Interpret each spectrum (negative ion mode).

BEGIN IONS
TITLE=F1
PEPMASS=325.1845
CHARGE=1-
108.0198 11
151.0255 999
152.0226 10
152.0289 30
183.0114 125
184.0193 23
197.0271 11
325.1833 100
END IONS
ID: Composition C18H29O3S-; not identified further. A better scan would help confirm this. Much of the strong signal is not assigned to this ion. The spectrum may be mixed. Retention 4.1 min. Energy setting: 35.

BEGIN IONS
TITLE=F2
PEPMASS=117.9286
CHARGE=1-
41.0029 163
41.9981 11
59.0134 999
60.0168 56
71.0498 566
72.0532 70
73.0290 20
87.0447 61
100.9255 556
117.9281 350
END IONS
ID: Not annotated. Retention 3.8 min. Energy setting: 35.

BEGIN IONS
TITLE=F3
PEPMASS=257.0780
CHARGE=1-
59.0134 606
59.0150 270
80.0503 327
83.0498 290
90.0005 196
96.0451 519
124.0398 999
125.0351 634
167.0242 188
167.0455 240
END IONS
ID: Tentatively 5-Methyluridine, Cc1cn(C2OC(CO)C(O)C2O)c(=O)[nH]c1=O or a related isomer (C10H14N2O6, [M-H]-). Class: Pyrimidine nucleosides. Estimated probability 0.52. Retention 3.4 min. Energy setting: 35.
Chance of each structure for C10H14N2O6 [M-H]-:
5-Methyluridine, Cc1cn(C2OC(CO)C(O)C2O)c(=O)[nH]c1=O: 0.30
Cc1cn(C2OCC(O)(CO)C2O)c(=O)[nH]c1=O: 0.04
other: 0.66
Annotated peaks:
167.0455 C7H7N2O3- (C3H6O3 lost)
125.0351 C5H5N2O2-
124.0398 C6H6NO2-
96.0451 C5H6NO-
83.0498 C5H7O-
80.0503 C5H6N-
59.0134 C2H3O2-

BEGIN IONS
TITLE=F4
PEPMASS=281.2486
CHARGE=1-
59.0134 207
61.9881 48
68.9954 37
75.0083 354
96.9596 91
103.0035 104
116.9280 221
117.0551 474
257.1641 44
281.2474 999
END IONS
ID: Best ion formula, uncertain: C18H33O2-. Retention 3.8 min. Energy setting: 35.

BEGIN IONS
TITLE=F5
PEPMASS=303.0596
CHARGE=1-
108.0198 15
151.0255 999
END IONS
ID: Composition C10H7N8O4-; not identified further. Estimated probability 0.95. Retention 3.9 min. Energy setting: 35.
Annotated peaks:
151.0255 C5H3N4O2-

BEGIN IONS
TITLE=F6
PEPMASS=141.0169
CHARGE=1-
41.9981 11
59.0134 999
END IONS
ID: Best ion formula, uncertain: C4H6NaO4-. This ion alone may not settle the call. Estimated probability 0.87. Retention 4.6 min. Energy setting: 35.
Annotated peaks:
59.0134 C2H3O2- (C2H3NaO2 lost)

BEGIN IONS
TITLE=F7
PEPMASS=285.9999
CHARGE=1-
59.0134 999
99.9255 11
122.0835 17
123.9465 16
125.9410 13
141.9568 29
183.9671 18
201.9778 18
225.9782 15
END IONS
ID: By mass alone: 59.0134 C2H3O2-. Candidate ion formulas, none certain: C5H10N3O7P2- 0.18; C6H10ClN3O6P- 0.13. Retention 3.7 min. Energy setting: 35.

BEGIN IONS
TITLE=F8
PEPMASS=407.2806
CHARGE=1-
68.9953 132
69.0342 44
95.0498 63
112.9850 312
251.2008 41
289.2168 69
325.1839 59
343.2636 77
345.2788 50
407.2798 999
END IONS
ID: Composition C24H39O5-; not identified further. Retention 3.6 min. Energy setting: 35.

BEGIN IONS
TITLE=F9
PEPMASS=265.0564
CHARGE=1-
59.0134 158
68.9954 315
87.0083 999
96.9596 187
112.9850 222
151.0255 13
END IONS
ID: Best ion formula, uncertain: C9H13O9-. Estimated probability 0.79. Retention 4.4 min. Energy setting: 35.
Chance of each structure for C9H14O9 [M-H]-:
CC(=O)C(=O)OC1(O)OC(CO)C(O)C(O)C1O: 0.27
other: 0.73
Annotated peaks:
87.0083 C3H3O3-
59.0134 C2H3O2-

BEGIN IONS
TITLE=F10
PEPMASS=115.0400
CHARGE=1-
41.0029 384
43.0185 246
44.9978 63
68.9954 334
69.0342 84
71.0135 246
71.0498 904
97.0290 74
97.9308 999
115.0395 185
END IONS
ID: Composition C5H7O3-; not identified further. Estimated probability 0.98. Retention 3.4 min. Energy setting: 35.
Annotated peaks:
115.0395 C5H7O3- precursor
97.0290 C5H5O2- (H2O lost)
71.0498 C4H7O- (CO2 lost)
71.0135 C3H3O2- (C2H4O lost)
69.0342 C4H5O- (CH2O2 lost)
44.9978 CHO2- (C4H6O lost)
43.0185 C2H3O- (C3H4O2 lost)
41.0029 C2HO- (C3H6O2 lost)

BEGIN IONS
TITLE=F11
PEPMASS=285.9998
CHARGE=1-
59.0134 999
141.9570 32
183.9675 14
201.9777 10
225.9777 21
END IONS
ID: By mass alone: 59.0134 C2H3O2-. Candidate ion formulas, none certain: C5H10N3O7P2- 0.11. Retention 4.4 min. Energy setting: 35.

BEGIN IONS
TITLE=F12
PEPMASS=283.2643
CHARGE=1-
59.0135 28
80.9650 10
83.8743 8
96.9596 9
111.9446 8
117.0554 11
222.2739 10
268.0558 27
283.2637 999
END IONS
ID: Ion C18H35O2-, likely [M-H]- of C18H36O2; structure open. Retention 3.8 min. Energy setting: 35.

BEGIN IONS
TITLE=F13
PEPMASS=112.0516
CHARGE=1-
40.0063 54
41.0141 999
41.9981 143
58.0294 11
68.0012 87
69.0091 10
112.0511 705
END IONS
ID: Likely Creatinine, CN1CC(=O)NC1=N (C4H7N3O, [M-H]-). Class: Carboxylic acids and derivatives. Estimated probability 0.75. Retention 4.3 min. Energy setting: 35.
Chance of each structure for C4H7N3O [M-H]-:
Creatinine, CN1CC(=O)NC1=N: 0.75
2-amino-N-cyanopropanamide, CC(N)C(=O)NC#N: 0.04
other: 0.21
Annotated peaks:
112.0511 C4H6N3O- precursor
41.9981 CNO- cyanate

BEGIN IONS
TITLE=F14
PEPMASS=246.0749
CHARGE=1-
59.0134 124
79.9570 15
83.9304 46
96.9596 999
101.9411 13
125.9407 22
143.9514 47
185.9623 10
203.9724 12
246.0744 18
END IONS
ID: Likely inorganic or metal-containing ion. Estimated probability 0.80. Retention 3.6 min. Energy setting: 35.

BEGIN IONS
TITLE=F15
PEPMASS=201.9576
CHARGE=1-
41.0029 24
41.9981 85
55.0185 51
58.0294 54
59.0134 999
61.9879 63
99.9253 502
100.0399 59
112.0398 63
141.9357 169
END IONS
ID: Precursor loses C2H4O2 to 141.9357. Retention 3.4 min. Energy setting: 35.

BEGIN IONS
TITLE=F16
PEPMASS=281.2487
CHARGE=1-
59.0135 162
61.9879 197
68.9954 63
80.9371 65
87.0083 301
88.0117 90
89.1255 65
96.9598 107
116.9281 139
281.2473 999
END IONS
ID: Best ion formula, uncertain: C18H33O2-. Retention 4.6 min. Energy setting: 35.

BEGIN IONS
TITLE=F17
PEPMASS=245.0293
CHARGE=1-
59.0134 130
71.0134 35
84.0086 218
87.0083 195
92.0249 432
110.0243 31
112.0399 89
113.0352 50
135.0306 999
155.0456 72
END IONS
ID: By mass alone: 135.0306 C5H3N4O-, 113.0352 C4H5N2O2-, 92.0249 C4H2N3-, 87.0083 C3H3O3-, 84.0086 C3H2NO2-, 59.0134 C2H3O2-. The spectrum may be mixed. Retention 4.4 min. Energy setting: 35.

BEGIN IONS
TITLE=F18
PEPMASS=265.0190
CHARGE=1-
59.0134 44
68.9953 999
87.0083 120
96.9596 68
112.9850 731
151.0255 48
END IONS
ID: [M+CF3COO]- of C5H4N4O2; best candidate, uncertain: Oxypurinol, O=c1nc2[nH][nH]cc-2c(=O)[nH]1. This ion alone may not settle the call. Estimated probability 0.64. Retention 4.2 min. Energy setting: 35.
Annotated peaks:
151.0255 C5H3N4O2-
112.9850 C2F3O2-
87.0083 C3H3O3-
68.9953 CF3-
59.0134 C2H3O2-

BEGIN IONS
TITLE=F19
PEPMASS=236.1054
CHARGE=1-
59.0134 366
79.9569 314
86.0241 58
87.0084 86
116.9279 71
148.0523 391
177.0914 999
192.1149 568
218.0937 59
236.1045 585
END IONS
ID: Precursor loses CO2 to 192.1149. By mass alone: 87.0084 C3H3O3-, 86.0241 C3H4NO2-, 59.0134 C2H3O2-. Candidate ion formulas, none certain: C9H19NO4P- 0.23. Retention 4.6 min. Energy setting: 35.

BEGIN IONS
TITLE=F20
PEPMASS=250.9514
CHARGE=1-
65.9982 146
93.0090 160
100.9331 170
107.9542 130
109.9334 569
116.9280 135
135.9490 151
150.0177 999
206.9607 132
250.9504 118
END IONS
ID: Likely inorganic or metal-containing ion. Estimated probability 0.80. Retention 4.1 min. Energy setting: 35.

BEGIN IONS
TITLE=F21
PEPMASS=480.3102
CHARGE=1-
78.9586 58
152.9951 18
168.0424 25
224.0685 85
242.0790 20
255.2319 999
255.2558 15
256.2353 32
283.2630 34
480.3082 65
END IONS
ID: Ion C23H47NO7P-, likely [M-H]- of C23H48NO7P; structure open. Class: Glycerophospholipids. Estimated probability 0.99. Retention 3.7 min. Energy setting: 35.
Chance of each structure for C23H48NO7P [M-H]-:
CCCCCCCCCCCCCCCC(=O)OCC(O)COP(=O)(O)OCCN(C)C: 0.30
other: 0.70
Annotated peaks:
480.3082 C23H47NO7P- precursor
255.2319 C16H31O2-
224.0685 C7H15NO5P-
78.9586 O3P-

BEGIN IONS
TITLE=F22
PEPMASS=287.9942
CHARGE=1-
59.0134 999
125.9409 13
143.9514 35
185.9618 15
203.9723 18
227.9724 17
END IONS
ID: By mass alone: 59.0134 C2H3O2-. Candidate ion formulas, none certain: C8H8N3O5P2- 0.45. Retention 4.3 min. Energy setting: 35.

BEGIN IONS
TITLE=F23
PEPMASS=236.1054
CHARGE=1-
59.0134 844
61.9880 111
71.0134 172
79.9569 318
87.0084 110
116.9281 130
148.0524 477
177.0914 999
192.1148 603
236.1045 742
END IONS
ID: Precursor loses CO2 to 192.1148. By mass alone: 87.0084 C3H3O3-, 71.0134 C3H3O2-, 59.0134 C2H3O2-. Candidate ion formulas, none certain: C9H19NO4P- 0.16. Retention 3.8 min. Energy setting: 35.

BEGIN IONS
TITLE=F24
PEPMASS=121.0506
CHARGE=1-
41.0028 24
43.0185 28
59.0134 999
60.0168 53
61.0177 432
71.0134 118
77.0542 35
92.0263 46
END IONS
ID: [M-H]- of C4H10O4; best candidate, uncertain: Erythritol, OCC(O)C(O)CO. Class: Organooxygen compounds. Estimated probability 0.56. Retention 4.2 min. Energy setting: 35.
Chance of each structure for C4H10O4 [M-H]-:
Erythritol, OCC(O)C(O)CO: 0.56
butane-1,2,3,3-tetrol, CC(O)(O)C(O)CO: 0.07
butane-1,1,3,4-tetrol, OCC(O)CC(O)O: 0.04
3-hydroperoxybutane-1,2-diol, CC(OO)C(O)CO: 0.03
other: 0.30
Annotated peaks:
71.0134 C3H3O2- (CH6O2 lost)
59.0134 C2H3O2- (C2H6O2 lost)

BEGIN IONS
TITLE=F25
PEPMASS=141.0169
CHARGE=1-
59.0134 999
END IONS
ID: Best ion formula, uncertain: C4H6NaO4-. This ion alone may not settle the call. Estimated probability 0.82. Retention 3.8 min. Energy setting: 35.
Annotated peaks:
59.0134 C2H3O2- (C2H3NaO2 lost)

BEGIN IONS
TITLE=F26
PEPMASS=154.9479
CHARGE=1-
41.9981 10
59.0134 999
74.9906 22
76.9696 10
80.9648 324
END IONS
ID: Ion C2H3O4S2-, likely [M-H]- of C2H4O4S2; structure open. Estimated probability 0.77. Retention 3.4 min. Energy setting: 35.
Annotated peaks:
80.9648 HO3S- (C2H2OS lost)
59.0134 C2H3O2- (O2S2 lost)

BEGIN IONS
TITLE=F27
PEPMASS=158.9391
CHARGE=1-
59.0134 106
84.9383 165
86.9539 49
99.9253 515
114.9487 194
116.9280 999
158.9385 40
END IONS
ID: Likely inorganic or metal-containing ion. Estimated probability 0.80. Retention 3.7 min. Energy setting: 35.

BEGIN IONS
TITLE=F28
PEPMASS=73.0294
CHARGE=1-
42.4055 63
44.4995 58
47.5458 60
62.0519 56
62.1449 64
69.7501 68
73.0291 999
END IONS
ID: Composition C3H5O2-; not identified further. A better scan would help confirm this. Retention 4.5 min. Energy setting: 35.

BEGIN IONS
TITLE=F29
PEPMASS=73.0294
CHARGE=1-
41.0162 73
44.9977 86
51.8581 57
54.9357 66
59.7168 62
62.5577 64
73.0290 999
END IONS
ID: Best ion formula, uncertain: C3H5O2-. Retention 3.8 min. Energy setting: 35.

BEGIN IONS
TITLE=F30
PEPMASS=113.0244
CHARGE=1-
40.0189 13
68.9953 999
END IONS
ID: Composition C5H5O3-; not identified further. Possibly formed in the source. Much of the strong signal is not assigned to this ion. The spectrum may be mixed. Retention 3.6 min. Energy setting: 35.

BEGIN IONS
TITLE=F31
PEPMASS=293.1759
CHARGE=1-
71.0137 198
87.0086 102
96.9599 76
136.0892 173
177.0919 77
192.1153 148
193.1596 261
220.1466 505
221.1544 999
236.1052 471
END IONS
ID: [M-H]- of C17H26O4; probably CC(C)(C)C1=CC(O)(CCC(=O)O)C=C(C(C)(C)C)C1=O or a near isomer. Class: Prenol lipids. Estimated probability 0.83. Retention 4.7 min. Energy setting: 35.
Chance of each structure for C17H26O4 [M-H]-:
CC(C)(C)C1=CC(O)(CCC(=O)O)C=C(C(C)(C)C)C1=O: 0.48
other: 0.52
Annotated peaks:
236.1052 C13H16O4-•
221.1544 C14H21O2- (C3H4O2 lost)
220.1466 C14H20O2-•
193.1596 C13H21O-
192.1153 C12H16O2-•
177.0919 C11H13O2-
136.0892 C9H12O-•
87.0086 C3H3O3-
71.0137 C3H3O2-

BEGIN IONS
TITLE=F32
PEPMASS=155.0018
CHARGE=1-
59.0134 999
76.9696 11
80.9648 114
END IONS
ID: Best ion formula, uncertain: C3H7O5S-. A better scan would help confirm this. Estimated probability 0.70. The spectrum may be mixed. Retention 3.8 min. Energy setting: 35.
Annotated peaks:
80.9648 HO3S- (C3H6O2 lost)
59.0134 C2H3O2- (CH4O3S lost)

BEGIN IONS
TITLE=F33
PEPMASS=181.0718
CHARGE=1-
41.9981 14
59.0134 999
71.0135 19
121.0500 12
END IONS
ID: Ion C6H13O6-, likely [M-H]- of C6H14O6; structure open. Estimated probability 0.83. Retention 4.2 min. Energy setting: 35.
Chance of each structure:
Mannitol, OCC(O)C(O)C(O)C(O)CO as [M-H]-: 0.14
3-methylperoxypropane-1,2-diol, COOCC(O)CO as [M+CH3COO]-: 0.05
other: 0.81
Annotated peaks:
59.0134 C2H3O2-

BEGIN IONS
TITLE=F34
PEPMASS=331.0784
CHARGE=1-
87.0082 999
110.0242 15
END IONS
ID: Best ion formula, uncertain: C12H15N2O9-. Estimated probability 0.65. Retention 4.4 min. Energy setting: 35.
Annotated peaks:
87.0082 C3H3O3-

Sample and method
Sample origin: Homo sapiens
Mass spectrometer: Thermo Orbitrap Fusion Lumos Tribrid
Preparation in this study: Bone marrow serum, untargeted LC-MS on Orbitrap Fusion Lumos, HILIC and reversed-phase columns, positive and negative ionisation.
Treatment: CD19 CAR T cell therapy
Method: HILIC negative
Clinical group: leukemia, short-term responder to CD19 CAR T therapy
Time: day 28 after CAR T infusion
Material: bone marrow serum
Dataset: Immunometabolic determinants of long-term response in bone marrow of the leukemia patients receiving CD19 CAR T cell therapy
